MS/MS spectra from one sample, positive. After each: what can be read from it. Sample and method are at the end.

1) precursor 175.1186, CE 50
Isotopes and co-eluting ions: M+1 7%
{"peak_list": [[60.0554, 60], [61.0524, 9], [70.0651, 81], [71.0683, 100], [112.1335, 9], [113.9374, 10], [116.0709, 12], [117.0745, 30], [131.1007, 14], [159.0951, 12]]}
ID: Ion formula C6H15N4O2+; adduct and structure open. Much of the strong signal is not assigned to this ion. RT 776 s.

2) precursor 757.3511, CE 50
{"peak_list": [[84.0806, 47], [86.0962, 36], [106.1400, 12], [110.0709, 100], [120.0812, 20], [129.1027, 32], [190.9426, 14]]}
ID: By mass alone: 110.0709 C5H8N3+, 86.0962 C5H12N+, 84.0806 C5H10N+. No formula scored well. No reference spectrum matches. The spectrum may be mixed. RT 776 s.

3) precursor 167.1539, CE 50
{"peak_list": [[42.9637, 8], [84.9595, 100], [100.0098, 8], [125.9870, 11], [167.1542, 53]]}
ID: Tentative composition C10H19N2+. Much of the strong signal is not assigned to this ion. The spectrum may be mixed. RT 776 s.

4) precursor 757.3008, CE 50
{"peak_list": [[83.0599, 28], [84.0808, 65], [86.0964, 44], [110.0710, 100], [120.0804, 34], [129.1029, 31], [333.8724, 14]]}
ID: By mass alone: 120.0804 C8H10N+, 110.0710 C5H8N3+, 86.0964 C5H12N+, 84.0808 C5H10N+, 83.0599 C4H7N2+. No formula scored well. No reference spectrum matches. The spectrum may be mixed. RT 777 s.

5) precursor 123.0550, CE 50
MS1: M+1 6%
{"peak_list": [[76.0941, 2], [78.0336, 2, "C5H4N+"], [80.0494, 21, "C5H6N+"], [96.0442, 5, "C5H6NO+"], [106.0282, 1], [123.0552, 100, "C6H7N2O+ precursor"]]}
ID: Likely Nicotinamide, NC(=O)c1cccnc1 (C6H6N2O, [M+H]+). Class: Pyridines and derivatives. (p = 0.71). RT 778 s.
Ranked candidates for C6H6N2O [M+H]+: Nicotinamide, NC(=O)c1cccnc1 (0.71); other (0.29)

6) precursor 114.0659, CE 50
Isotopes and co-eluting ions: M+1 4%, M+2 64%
{"peak_list": [[43.0178, 7, "C2H3O+"], [44.0494, 96, "C2H6N+"], [52.0408, 5], [58.0654, 5, "C3H8N+"], [71.0687, 5], [72.0809, 20], [86.0603, 17], [86.0711, 10, "C3H8N3+"], [114.0663, 100, "C4H8N3O+ precursor"]]}
ID: Likely Creatinine, CN1CC(=O)NC1=N (C4H7N3O, [M+H]+). Class: Carboxylic acids and derivatives. (p = 0.87). RT 778 s.
Ranked candidates for C4H7N3O [M+H]+: Creatinine, CN1CC(=O)NC1=N (0.87); other (0.13)

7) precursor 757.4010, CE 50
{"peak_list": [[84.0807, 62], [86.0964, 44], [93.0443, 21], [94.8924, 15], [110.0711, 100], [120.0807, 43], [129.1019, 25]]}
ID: By mass alone: 129.1019 C6H13N2O+, 120.0807 C8H10N+, 110.0711 C5H8N3+, 93.0443 C5H5N2+, 86.0964 C5H12N+, 84.0807 C5H10N+. No formula scored well. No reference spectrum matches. The spectrum may be mixed. RT 778 s.

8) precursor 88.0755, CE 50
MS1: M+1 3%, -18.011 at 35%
{"peak_list": [[43.0178, 33, "C2H3O+"], [45.9556, 8], [70.0650, 65, "C4H8N+"], [88.0756, 100, "C4H10NO+ precursor"]]}
ID: Ion C4H10NO+, likely [M+H]+ of C4H9NO; structure open. (p = 0.81). RT 778 s.
Ranked candidates for C4H9NO [M+H]+: 3-aminobut-3-en-2-ol, C=C(N)C(C)O (0.11); 2-(1-Aziridinyl)ethanol, OCCN1CC1 (0.05); (1-methylaziridin-2-yl)methanol, CN1CC1CO (0.03); other (0.81)

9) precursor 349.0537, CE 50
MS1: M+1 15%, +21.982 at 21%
{"peak_list": [[97.0286, 11, "C5H5O2+"], [137.0458, 100, "C5H5N4O+"], [346.0722, 9]]}
ID: Tentatively Inosine-5'-monophosphate, O=c1nc[nH]c2c1ncn2C1OC(COP(=O)(O)O)C(O)C1O (C10H13N4O8P, [M+H]+). (p = 0.60). RT 778 s.
Ranked candidates for C10H13N4O8P [M+H]+: Inosine-5'-monophosphate, O=c1nc[nH]c2c1ncn2C1OC(COP(=O)(O)O)C(O)C1O (0.60); Inosine 2'-phosphate, O=c1nc[nH]c2c1ncn2C1OC(CO)C(O)C1OP(=O)(O)O (0.06); other (0.34)

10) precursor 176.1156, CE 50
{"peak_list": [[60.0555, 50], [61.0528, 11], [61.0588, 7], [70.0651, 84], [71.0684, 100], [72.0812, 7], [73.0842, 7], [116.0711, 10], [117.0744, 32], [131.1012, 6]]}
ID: By mass alone: 72.0812 C4H10N+, 70.0651 C4H8N+. No formula scored well. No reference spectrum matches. The spectrum may be mixed. RT 778 s.

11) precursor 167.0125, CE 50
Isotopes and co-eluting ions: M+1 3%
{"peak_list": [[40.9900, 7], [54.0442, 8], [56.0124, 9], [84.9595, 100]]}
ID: Likely inorganic or metal-containing ion. This scan alone may not settle the call. (p = 0.78). RT 779 s.

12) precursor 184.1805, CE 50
{"peak_list": [[60.0808, 23, "C3H10N+"], [71.0732, 9], [72.0808, 26, "C4H10N+"], [86.0962, 100, "C5H12N+"], [94.0693, 9], [98.9845, 18], [104.1064, 10], [124.9999, 70]]}
ID: Tentative composition C10H22N3+. (p = 0.84) The spectrum may be mixed. RT 779 s.

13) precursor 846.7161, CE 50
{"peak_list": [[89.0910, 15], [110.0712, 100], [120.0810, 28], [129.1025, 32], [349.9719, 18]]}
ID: By mass alone: 129.1025 C6H13N2O+, 120.0810 C8H10N+, 110.0712 C5H8N3+. No formula scored well. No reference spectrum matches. The spectrum may be mixed. RT 779 s.

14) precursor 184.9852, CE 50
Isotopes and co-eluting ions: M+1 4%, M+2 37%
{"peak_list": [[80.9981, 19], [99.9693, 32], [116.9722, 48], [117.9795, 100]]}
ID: Likely inorganic or metal-containing ion. (p = 0.65). RT 780 s.

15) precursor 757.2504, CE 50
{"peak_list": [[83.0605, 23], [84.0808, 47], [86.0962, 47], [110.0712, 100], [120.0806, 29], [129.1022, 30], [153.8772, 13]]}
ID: By mass alone: 129.1022 C6H13N2O+, 120.0806 C8H10N+, 110.0712 C5H8N3+, 86.0962 C5H12N+, 84.0808 C5H10N+, 83.0605 C4H7N2+. No formula scored well. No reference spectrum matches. The spectrum may be mixed. RT 780 s.

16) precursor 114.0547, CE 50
{"peak_list": [[43.0179, 10, "C2H3O+"], [44.0494, 100, "C2H6N+"], [70.0652, 8, "C4H8N+"], [72.0445, 6, "C3H6NO+"], [72.0808, 25], [86.0604, 15, "C4H8NO+"], [86.0712, 12], [95.1248, 6], [114.0551, 73, "C5H8NO2+ precursor"]]}
ID: Ion formula C5H8NO2+; adduct and structure open. (p = 1.00) The spectrum may be mixed. RT 780 s.
Ranked candidates: N-acetylalanine, CC(=O)NC(C)C(=O)O as [M+H-H2O]+ (0.27); 1-methylpyrrole-2,4-diol, Cn1cc(O)cc1O as [M+H]+ (0.04); other (0.69)

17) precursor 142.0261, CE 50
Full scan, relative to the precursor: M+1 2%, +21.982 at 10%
{"peak_list": [[44.0494, 100, "C2H6N+"], [58.0655, 3]]}
ID: Tentatively Ethanolamine phosphate, NCCOP(=O)(O)O (C2H8NO4P, [M+H]+). (p = 0.60). RT 780 s.
Ranked candidates for C2H8NO4P [M+H]+: Ethanolamine phosphate, NCCOP(=O)(O)O (0.60); other (0.40)

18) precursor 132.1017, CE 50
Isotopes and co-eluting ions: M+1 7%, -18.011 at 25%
{"peak_list": [[44.0495, 13, "C2H6N+"], [69.0701, 8, "C5H9+"], [86.0963, 100, "C5H12N+"], [90.0548, 6, "C3H8NO2+"]]}
ID: Likely Leucine, CC(C)CC(N)C(=O)O or a close isomer (C6H13NO2, [M+H]+). Class: Carboxylic acids and derivatives. (p = 0.82). RT 781 s.
Ranked candidates for C6H13NO2 [M+H]+: Leucine, CC(C)CC(N)C(=O)O (0.82); other (0.18)

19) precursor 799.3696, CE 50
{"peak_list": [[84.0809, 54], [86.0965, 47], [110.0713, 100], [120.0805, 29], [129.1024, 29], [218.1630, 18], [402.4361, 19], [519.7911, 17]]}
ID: By mass alone: 129.1024 C6H13N2O+, 120.0805 C8H10N+, 110.0713 C5H8N3+, 86.0965 C5H12N+, 84.0809 C5H10N+. No formula scored well. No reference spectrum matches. RT 781 s.

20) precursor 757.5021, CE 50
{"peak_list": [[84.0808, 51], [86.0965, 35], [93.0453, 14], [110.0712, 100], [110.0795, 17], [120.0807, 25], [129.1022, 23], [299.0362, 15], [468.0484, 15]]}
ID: By mass alone: 129.1022 C6H13N2O+, 120.0807 C8H10N+, 110.0712 C5H8N3+, 86.0965 C5H12N+, 84.0808 C5H10N+. No formula scored well. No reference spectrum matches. The spectrum may be mixed. RT 781 s.

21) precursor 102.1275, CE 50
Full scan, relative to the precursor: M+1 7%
{"peak_list": [[46.0651, 4, "C2H8N+"], [58.0651, 8, "C3H8N+"], [74.0964, 14, "C4H12N+"], [86.0167, 3], [102.1276, 100, "C6H16N+ precursor"]]}
ID: Likely Triethylamine, CCN(CC)CC (C6H15N, [M+H]+). (p = 0.71). RT 781 s.
Ranked candidates for C6H15N [M+H]+: Triethylamine, CCN(CC)CC (0.71); other (0.29)

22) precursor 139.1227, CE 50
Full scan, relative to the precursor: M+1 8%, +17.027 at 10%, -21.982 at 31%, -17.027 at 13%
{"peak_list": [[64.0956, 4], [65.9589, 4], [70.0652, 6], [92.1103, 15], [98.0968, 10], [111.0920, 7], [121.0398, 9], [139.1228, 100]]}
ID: Ion formula C8H15N2+; adduct and structure open. RT 781 s.

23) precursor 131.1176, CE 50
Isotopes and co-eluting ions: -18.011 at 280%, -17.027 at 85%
{"peak_list": [[72.9782, 7], [88.0757, 20, "C4H10NO+"], [109.9651, 7], [131.1179, 100, "C6H15N2O+ precursor"]]}
ID: Ion C6H15N2O+, likely [M+H]+ of C6H14N2O; structure open. (p = 0.82). RT 782 s.

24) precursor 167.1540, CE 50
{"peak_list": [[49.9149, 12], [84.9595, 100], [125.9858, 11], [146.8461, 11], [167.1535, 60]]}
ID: Tentative composition C10H19N2+. Much of the strong signal is not assigned to this ion. The spectrum may be mixed. RT 782 s.

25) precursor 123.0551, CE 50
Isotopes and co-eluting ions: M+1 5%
{"peak_list": [[43.0420, 1], [60.9249, 1], [76.0938, 1], [78.0338, 2, "C5H4N+"], [80.0494, 21, "C5H6N+"], [96.0441, 4, "C5H6NO+"], [106.0285, 1, "C6H4NO+"], [123.0552, 100, "C6H7N2O+ precursor"]]}
ID: Likely Nicotinamide, NC(=O)c1cccnc1 (C6H6N2O, [M+H]+). Class: Pyridines and derivatives. (p = 0.71). RT 782 s.
Ranked candidates for C6H6N2O [M+H]+: Nicotinamide, NC(=O)c1cccnc1 (0.71); other (0.29)

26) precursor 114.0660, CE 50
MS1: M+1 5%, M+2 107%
{"peak_list": [[42.9420, 4], [43.0178, 12, "C2H3O+"], [44.0494, 87, "C2H6N+"], [58.0649, 5, "C3H8N+"], [72.0808, 17], [86.0601, 11], [86.0708, 5, "C3H8N3+"], [114.0664, 100, "C4H8N3O+ precursor"]]}
ID: Likely Creatinine, CN1CC(=O)NC1=N (C4H7N3O, [M+H]+). (p = 0.87). RT 782 s.
Ranked candidates for C4H7N3O [M+H]+: Creatinine, CN1CC(=O)NC1=N (0.87); other (0.13)

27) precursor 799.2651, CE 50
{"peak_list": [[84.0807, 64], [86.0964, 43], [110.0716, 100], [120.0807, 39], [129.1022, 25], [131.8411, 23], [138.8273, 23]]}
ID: By mass alone: 129.1022 C6H13N2O+, 120.0807 C8H10N+, 110.0716 C5H8N3+, 86.0964 C5H12N+, 84.0807 C5H10N+. No formula scored well. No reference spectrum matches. The spectrum may be mixed. RT 783 s.

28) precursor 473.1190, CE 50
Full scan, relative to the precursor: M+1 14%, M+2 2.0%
{"peak_list": [[60.0806, 7, "C3H10N+"], [81.0334, 56, "C5H5O+"], [86.0964, 33, "C5H12N+"], [104.1070, 4], [124.9998, 14, "C2H6O4P+"], [184.0732, 100, "C5H15NO4P+"], [246.0289, 12], [264.0995, 64, "C10H19NO5P+"], [344.0655, 41, "C10H20NO8P2+"]]}
ID: Ion C14H27N4O10P2+, likely [M+H]+ of C14H26N4O10P2; structure open. Class: Organooxygen compounds. (p = 0.78). RT 783 s.
Ranked candidates for C14H26N4O10P2 [M+H]+: C[N+](C)(C)CCOP(=O)(O)OP(=O)([O-])OCC1OC(n2ccc(N)nc2=O)CC1O (0.31); other (0.69)

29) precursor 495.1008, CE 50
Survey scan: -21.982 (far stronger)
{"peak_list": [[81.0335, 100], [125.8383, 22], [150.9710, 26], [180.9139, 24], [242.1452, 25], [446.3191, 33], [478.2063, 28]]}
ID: Ion formula C14H26N4NaO10P2+; adduct and structure open. Another ion of the same compound would help confirm this. RT 784 s.

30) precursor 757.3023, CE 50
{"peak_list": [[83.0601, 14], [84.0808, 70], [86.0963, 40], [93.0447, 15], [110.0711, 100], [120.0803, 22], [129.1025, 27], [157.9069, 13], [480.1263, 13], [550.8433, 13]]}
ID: By mass alone: 129.1025 C6H13N2O+, 120.0803 C8H10N+, 110.0711 C5H8N3+, 93.0447 C5H5N2+, 86.0963 C5H12N+, 84.0808 C5H10N+, 83.0601 C4H7N2+. No formula scored well. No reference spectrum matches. The spectrum may be mixed. RT 784 s.

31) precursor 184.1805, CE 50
{"peak_list": [[45.0335, 7], [60.0808, 20, "C3H10N+"], [71.0732, 8], [72.0808, 15, "C4H10N+"], [86.0964, 100, "C5H12N+"], [98.9847, 16], [113.1074, 7, "C6H13N2+"], [113.1208, 4], [124.9997, 75]]}
ID: Tentative composition C10H22N3+. (p = 0.84) The spectrum may be mixed. RT 784 s.

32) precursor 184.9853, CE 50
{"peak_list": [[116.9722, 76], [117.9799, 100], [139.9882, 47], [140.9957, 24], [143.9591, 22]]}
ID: Likely inorganic or metal-containing ion. (p = 0.65). RT 784 s.

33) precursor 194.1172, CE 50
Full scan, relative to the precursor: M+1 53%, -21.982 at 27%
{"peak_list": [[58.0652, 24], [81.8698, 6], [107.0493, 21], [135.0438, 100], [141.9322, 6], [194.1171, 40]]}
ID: Neutral losses: C3H9N to 135.0438. By mass alone: 107.0493 C7H7O+, 58.0652 C3H8N+. No formula scored well. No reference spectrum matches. RT 785 s.

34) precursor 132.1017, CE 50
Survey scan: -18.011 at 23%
{"peak_list": [[44.0494, 14, "C2H6N+"], [46.9296, 5], [69.0697, 7, "C5H9+"], [86.0963, 100, "C5H12N+"], [89.0899, 4], [90.0549, 5, "C3H8NO2+"], [132.1026, 7, "C6H14NO2+ precursor"]]}
ID: Likely Leucine, CC(C)CC(N)C(=O)O or a close isomer (C6H13NO2, [M+H]+). Class: Carboxylic acids and derivatives. (p = 0.81). RT 785 s.
Ranked candidates for C6H13NO2 [M+H]+: Leucine, CC(C)CC(N)C(=O)O (0.81); other (0.19)

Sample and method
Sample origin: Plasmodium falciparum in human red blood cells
Instrument: Thermo Orbitrap Exploris 240
Material: red blood cells
Strain: PfD7-GFP
Time: 12 h
Dose: 41 µM
Health: infected
Run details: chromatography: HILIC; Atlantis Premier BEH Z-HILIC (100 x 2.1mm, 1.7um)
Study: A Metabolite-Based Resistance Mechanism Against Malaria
